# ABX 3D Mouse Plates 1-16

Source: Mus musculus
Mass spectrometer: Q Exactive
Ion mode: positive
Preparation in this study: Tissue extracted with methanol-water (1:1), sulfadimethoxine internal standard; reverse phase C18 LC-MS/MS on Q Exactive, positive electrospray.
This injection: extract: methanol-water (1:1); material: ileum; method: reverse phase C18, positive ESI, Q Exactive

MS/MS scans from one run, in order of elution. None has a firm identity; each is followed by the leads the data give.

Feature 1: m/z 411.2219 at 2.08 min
70.0656 12 C4H8N+
72.0812 5 C4H10N+
74.0605 2 C3H8NO+
84.0448 4 C4H6NO+
84.0811 8 C5H10N+
86.0967 19 C5H12N+
87.1000 2
102.0551 2 C4H8NO2+
104.0530 2
110.0715 5 C5H8N3+
120.0812 5 C8H10N+
129.1026 5
130.0864 3 C6H12NO2+
133.0610 2 C4H9N2O3+
136.0762 5 C8H10NO+
147.1130 2 C6H15N2O2+
156.0770 4 C6H10N3O2+
159.0922 2 C10H11N2+
170.0598 2 C11H8NO+
182.0818 2 C9H12NO3+
199.0695 5 C6H12N2NaO4+
211.1055 2 C8H16N2NaO3+
215.1398 2 C10H19N2O3+
298.1379 4 C11H21N3NaO5+
312.1532 8 C12H23N3NaO5+ loss of C5H9NO
324.1901 8 C14H27N3NaO4+ loss of C3H5NO2
381.2122 20 C16H30N4NaO5+ loss of CH2O
411.2224 100 C17H32N4NaO6+ precursor
-> Ion formula probably C17H32N4NaO6+.

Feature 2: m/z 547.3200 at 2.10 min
60.0449 7 C2H6NO+
70.0656 48 C4H8N+
72.0812 77 C4H10N+
74.0605 12 C3H8NO+
84.0447 20 C4H6NO+
84.0810 32 C5H10N+
86.0967 100 C5H12N+
87.0556 11 C3H7N2O+
101.0714 7 C4H9N2O+
102.0553 18 C4H8NO2+
104.0534 6
110.0714 22 C5H8N3+
116.0710 13 C5H10NO2+
129.1024 42
136.0762 6 C8H10NO+
147.1136 6 C6H15N2O2+
159.1132 35 C7H15N2O2+
173.1288 14 C8H17N2O2+
175.1194 21 C6H15N4O2+
183.1128 7 C9H15N2O2+
187.1084 19 C8H15N2O3+
187.1447 11 C9H19N2O2+
201.1241 16 C9H17N2O3+
215.1405 12 C10H19N2O3+
229.1188 6 C10H17N2O4+
240.1353 6 C11H18N3O3+
256.1302 10
547.3208 68 C22H43N8O8+ precursor
-> Ion formula probably C22H43N8O8+. Another ion of the same compound would help confirm this.

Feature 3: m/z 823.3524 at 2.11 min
70.0656 9 C4H8N+
74.0606 18 C3H8NO+
86.0966 71 C5H12N+
102.0552 20 C4H8NO2+
104.0530 40 C4H10NS+
133.0610 45 C4H9N2O3+
140.0708 7 C7H10NO2+
168.0660 10
183.1135 8
185.0925 18
189.0884 7
199.0730 7
201.1244 9 C9H17N2O3+
203.1031 75 C8H15N2O4+
217.0827 43
231.0982 100
264.1017 22
312.1562 6
326.1679 5
330.1700 8
344.1825 9
348.1260 9
411.1536 5
413.2049 8
524.2241 5
606.2949 6
606.3851 5
673.2924 6 C29H45N4O14+
-> Likely formula C32H54N8O15S ([M+H]+, ion C32H55N8O15S+).

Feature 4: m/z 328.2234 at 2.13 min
69.0702 4 C5H9+
70.0656 100 C4H8N+
72.0812 25 C4H10N+
74.0604 6 C3H8NO+
84.0447 7 C4H6NO+
84.0811 13 C5H10N+
86.0967 51 C5H12N+
101.0712 5 C4H9N2O+
110.0716 11 C5H8N3+
120.0810 4 C8H10N+
129.1025 9
169.1339 10 C9H17N2O+
175.1197 6
183.1497 5 C10H19N2O+
187.1445 12 C9H19N2O2+
197.1289 9 C10H17N2O2+
211.1445 4 C11H19N2O2+
215.1395 28 C10H19N2O3+
229.1228 4
229.1552 73 C11H21N2O3+ loss of C5H9NO
328.2234 10 C16H30N3O4+ precursor
-> Tentatively CCC(C)C(NC(=O)C1CCCN1C(=O)C(N)C(C)C)C(=O)O or a related isomer (C16H29N3O4, [M+H]+).
Ranked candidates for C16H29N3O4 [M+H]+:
CCC(C)C(NC(=O)C1CCCN1C(=O)C(N)C(C)C)C(=O)O (0.32)
Diprotin B, CC(C)CC(NC(=O)C1CCCN1C(=O)C(N)C(C)C)C(=O)O (0.21)
Ile-Pro-Val, CCC(C)C(N)C(=O)N1CCCC1C(=O)NC(C(=O)O)C(C)C (0.04)
not listed (0.43)

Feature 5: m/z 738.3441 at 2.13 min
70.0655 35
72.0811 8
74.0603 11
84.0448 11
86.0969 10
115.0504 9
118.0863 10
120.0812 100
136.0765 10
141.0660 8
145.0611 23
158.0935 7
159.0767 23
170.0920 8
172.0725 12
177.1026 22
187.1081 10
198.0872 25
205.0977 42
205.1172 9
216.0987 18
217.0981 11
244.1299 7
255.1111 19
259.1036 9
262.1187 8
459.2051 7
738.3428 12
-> Fragments with one fitting formula: 159.0767 C6H11N2O3+, 145.0611 C5H9N2O3+, 141.0660 C6H9N2O2+, 136.0765 C8H10NO+, 120.0812 C8H10N+, 118.0863 C5H12NO2+, 115.0504 C4H7N2O2+, 86.0969 C5H12N+, 84.0448 C4H6NO+, 74.0603 C3H8NO+, 72.0811 C4H10N+, 70.0655 C4H8N+. Commonly read as 120.0812 (phenylalanine immonium), 70.0655 (proline immonium), though other structures fit. No formula scored well. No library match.

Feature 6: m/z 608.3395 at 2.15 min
70.0655 22 C4H8N+
72.0812 5 C4H10N+
75.0556 5 C2H7N2O+
84.0446 6 C4H6NO+
84.0811 6 C5H10N+
86.0967 15 C5H12N+
101.0712 3 C4H9N2O+
102.0551 4 C4H8NO2+
104.0531 8
110.0713 5 C5H8N3+
129.0660 3 C5H9N2O2+
129.1023 8
130.0864 4 C6H12NO2+
136.0760 8 C8H10NO+
147.1131 7 C6H15N2O2+
169.0607 8 C7H9N2O3+
186.0878 20 C7H12N3O3+
299.1715 4
310.1762 4
321.1914 5
367.1968 23
420.2593 20
466.2651 21
467.2652 4
491.2942 8
537.3015 36 C23H42N6NaO7+ loss of C3H5NO
538.3052 5
608.3397 100 C26H47N7NaO8+ precursor
-> Ion formula probably C26H47N7NaO8+.

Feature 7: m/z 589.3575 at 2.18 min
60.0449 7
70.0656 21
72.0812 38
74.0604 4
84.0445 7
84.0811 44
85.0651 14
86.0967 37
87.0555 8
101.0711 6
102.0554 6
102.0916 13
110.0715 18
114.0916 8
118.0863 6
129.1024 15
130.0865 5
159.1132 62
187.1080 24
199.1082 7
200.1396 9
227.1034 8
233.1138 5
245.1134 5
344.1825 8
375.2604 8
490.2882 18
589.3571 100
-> Fragments with one fitting formula: 159.1132 C7H15N2O2+, 130.0865 C6H12NO2+, 118.0863 C5H12NO2+, 114.0916 C6H12NO+, 110.0715 C5H8N3+, 102.0916 C5H12NO+, 102.0554 C4H8NO2+, 101.0711 C4H9N2O+, 87.0555 C3H7N2O+, 86.0967 C5H12N+, 85.0651 C5H9O+, 84.0811 C5H10N+, 84.0445 C4H6NO+, 74.0604 C3H8NO+, 72.0812 C4H10N+, 70.0656 C4H8N+, 60.0449 C2H6NO+. Commonly read as 110.0715 (histidine immonium), 86.0967 (leucine or isoleucine immonium), 84.0811 (lysine or pipecolate immonium), though other structures fit. No formula scored well. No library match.

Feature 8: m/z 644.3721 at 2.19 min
70.0656 100 C4H8N+
72.0812 22 C4H10N+
74.0605 6 C3H8NO+
84.0448 20 C4H6NO+
84.0810 20 C5H10N+
86.0967 100 C5H12N+
101.0713 6 C4H9N2O+
102.0551 5 C4H8NO2+
110.0716 18 C5H8N3+
116.0710 5 C5H10NO2+
129.1026 20
143.1185 5 C7H15N2O+
155.0814 6 C7H11N2O2+
158.0934 12 C6H12N3O2+
171.1133 6 C8H15N2O2+
173.0923 31 C7H13N2O3+
175.1189 15 C6H15N4O2+
181.0967 4 C9H13N2O2+
185.0928 4 C8H13N2O3+
199.1075 5 C9H15N2O3+
201.1243 6 C9H17N2O3+
213.0877 5 C9H13N2O4+
227.1053 4 C11H11N6+
229.1181 10 C10H17N2O4+
254.1493 7
274.1402 6 C11H20N3O5+
416.2640 16
644.3769 28 C27H50N9O9+ precursor
-> Likely formula C27H49N9O9 ([M+H]+, ion C27H50N9O9+). This scan alone may not settle the call.

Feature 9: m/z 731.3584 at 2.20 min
70.0657 84 C4H8N+
72.0812 57 C4H10N+
84.0448 42 C4H6NO+
84.0811 38 C5H10N+
86.0966 91 C5H12N+
87.0556 14 C3H7N2O+
102.0551 81 C4H8NO2+
115.0505 70 C4H7N2O2+
129.1027 37
130.0503 32 C5H8NO3+
157.1340 32 C8H17N2O+
183.1137 59 C9H15N2O2+
185.1286 27 C9H17N2O2+
187.0718 59 C7H11N2O4+
201.0871 87 C8H13N2O4+
201.1229 53
211.1084 45 C10H15N2O3+
229.1182 16 C10H17N2O4+
240.1344 12 C11H18N3O3+
244.0931 100 C9H14N3O5+
258.1095 42
268.1298 41 C12H18N3O4+
297.1548 14 C12H25O8+
315.1305 68
325.1516 25
454.1924 45
525.2299 15
543.2432 29
-> Likely formula C30H50N8O13 ([M+H]+, ion C30H51N8O13+). Class: Polypeptides.

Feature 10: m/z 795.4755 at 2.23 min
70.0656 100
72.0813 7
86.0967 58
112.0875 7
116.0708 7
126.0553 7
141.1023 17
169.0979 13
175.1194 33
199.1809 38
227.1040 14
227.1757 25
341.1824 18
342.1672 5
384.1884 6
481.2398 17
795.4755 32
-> Fragments with one fitting formula: 169.0979 C8H13N2O2+, 141.1023 C7H13N2O+, 126.0553 C6H8NO2+, 116.0708 C5H10NO2+, 86.0967 C5H12N+, 72.0813 C4H10N+, 70.0656 C4H8N+. Commonly read as 86.0967 (leucine or isoleucine immonium), 70.0656 (proline immonium), though other structures fit. No formula scored well. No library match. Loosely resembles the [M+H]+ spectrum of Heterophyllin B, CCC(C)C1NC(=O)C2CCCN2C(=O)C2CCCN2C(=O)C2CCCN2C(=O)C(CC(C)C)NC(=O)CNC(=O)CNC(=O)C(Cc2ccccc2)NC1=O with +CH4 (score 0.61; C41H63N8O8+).

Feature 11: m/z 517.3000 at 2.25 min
70.0656 58 C4H8N+
72.0812 46 C4H10N+
74.0604 13 C3H8NO+
84.0447 24 C4H6NO+
84.0811 24 C5H10N+
86.0967 100 C5H12N+
87.0556 8 C3H7N2O+
101.0713 14 C4H9N2O+
102.0552 14 C4H8NO2+
110.0715 20 C5H8N3+
116.0710 8 C5H10NO2+
120.0811 8 C8H10N+
129.1025 29
136.0762 8 C8H10NO+
141.0660 8 C6H9N2O2+
143.1185 10 C7H15N2O+
147.1134 12 C6H15N2O2+
169.0608 10 C7H9N2O3+
171.1124 10 C8H15N2O2+
173.1290 40 C8H17N2O2+
175.1195 9 C6H15N4O2+
183.1133 11 C9H15N2O2+
186.0881 25 C7H12N3O3+
200.1401 8 C9H18N3O2+
201.1236 19 C9H17N2O3+
215.1396 8 C10H19N2O3+
269.1248 23
287.1346 16 C11H19N4O5+
-> Likely formula C22H40N6O8 ([M+H]+, ion C22H41N6O8+). This scan alone may not settle the call.

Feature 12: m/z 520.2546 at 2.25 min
70.0656 80 C4H8N+
72.0812 51 C4H10N+
74.0604 10 C3H8NO+
75.0557 15 C2H7N2O+
84.0446 39 C4H6NO+
84.0810 58 C5H10N+
86.0967 100 C5H12N+
101.0712 26 C4H9N2O+
102.0552 15 C4H8NO2+
104.0530 17 C4H10NS+
110.0714 32 C5H8N3+
113.0712 66 C5H9N2O+
120.0809 26 C8H10N+
129.0660 20 C5H9N2O2+
129.1025 68
130.0865 24 C6H12NO2+
136.0760 11 C8H10NO+
147.1129 31 C6H15N2O2+
161.0748 36 C6H13N2OS+
186.0880 16 C7H12N3O3+
187.1081 11 C8H15N2O3+
188.0710 10
189.0695 42
240.1340 13 C11H18N3O3+
258.1452 16 C11H20N3O4+
263.1156 12
332.1934 17 C13H26N5O5+
520.2548 61 C20H38N7O7S+ precursor
-> Likely formula C20H37N7O7S ([M+H]+, ion C20H38N7O7S+). This scan alone may not settle the call.
Ranked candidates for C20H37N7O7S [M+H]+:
CSCCC(NC(=O)CN)C(=O)NCC(=O)NC(CCC(N)=O)C(=O)NC(CCCCN)C(=O)O (in silico) (0.19)
not listed (0.81)

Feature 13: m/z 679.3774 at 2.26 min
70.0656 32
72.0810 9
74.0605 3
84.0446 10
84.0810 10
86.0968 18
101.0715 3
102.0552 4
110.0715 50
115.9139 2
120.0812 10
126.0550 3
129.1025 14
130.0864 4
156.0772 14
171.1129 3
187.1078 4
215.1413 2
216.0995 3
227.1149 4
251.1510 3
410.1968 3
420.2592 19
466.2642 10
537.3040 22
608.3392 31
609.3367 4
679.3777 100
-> Fragments with one fitting formula: 156.0772 C6H10N3O2+, 130.0864 C6H12NO2+, 126.0550 C6H8NO2+, 120.0812 C8H10N+, 110.0715 C5H8N3+, 102.0552 C4H8NO2+, 101.0715 C4H9N2O+, 86.0968 C5H12N+, 84.0810 C5H10N+, 84.0446 C4H6NO+, 74.0605 C3H8NO+, 72.0810 C4H10N+, 70.0656 C4H8N+. Commonly read as 120.0812 (phenylalanine immonium), 110.0715 (histidine immonium), 86.0968 (leucine or isoleucine immonium), though other structures fit. No formula scored well. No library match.

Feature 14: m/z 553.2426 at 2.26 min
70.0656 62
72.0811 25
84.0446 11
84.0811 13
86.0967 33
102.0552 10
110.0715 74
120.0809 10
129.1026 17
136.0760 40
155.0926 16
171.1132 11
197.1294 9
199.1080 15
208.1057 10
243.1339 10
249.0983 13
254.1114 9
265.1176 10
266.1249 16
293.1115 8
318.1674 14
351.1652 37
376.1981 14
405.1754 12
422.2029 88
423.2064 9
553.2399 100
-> Fragments with one fitting formula: 171.1132 C8H15N2O2+, 155.0926 C6H11N4O+, 136.0760 C8H10NO+, 120.0809 C8H10N+, 110.0715 C5H8N3+, 102.0552 C4H8NO2+, 86.0967 C5H12N+, 84.0811 C5H10N+, 84.0446 C4H6NO+, 72.0811 C4H10N+, 70.0656 C4H8N+. Commonly read as 136.0760 (tyrosine immonium), 110.0715 (histidine immonium), 86.0967 (leucine or isoleucine immonium), though other structures fit. No formula scored well. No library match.

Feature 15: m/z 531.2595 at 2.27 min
70.0656 100 C4H8N+
72.0812 21 C4H10N+
84.0446 5 C4H6NO+
84.0810 5 C5H10N+
86.0967 24 C5H12N+
101.0712 6 C4H9N2O+
110.0715 5 C5H8N3+
127.0868 5 C6H11N2O+
129.1026 5
141.1025 54 C7H13N2O+
150.0586 9 C5H12NO2S+
169.0975 79 C8H13N2O2+
186.1241 28 C8H16N3O2+
214.1192 6 C9H16N3O3+
221.0961 14
229.1554 6 C11H21N2O3+
318.1488 80
319.1514 5
-> Ion formula probably C22H39N6O7S+.
Ranked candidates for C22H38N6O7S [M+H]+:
CSCCC(NC(=O)C(C)NC(=O)C1CCCN1C(=O)C(NC(=O)C(N)CC(N)=O)C(C)C)C(=O)O (in silico) (0.17)
not listed (0.83)
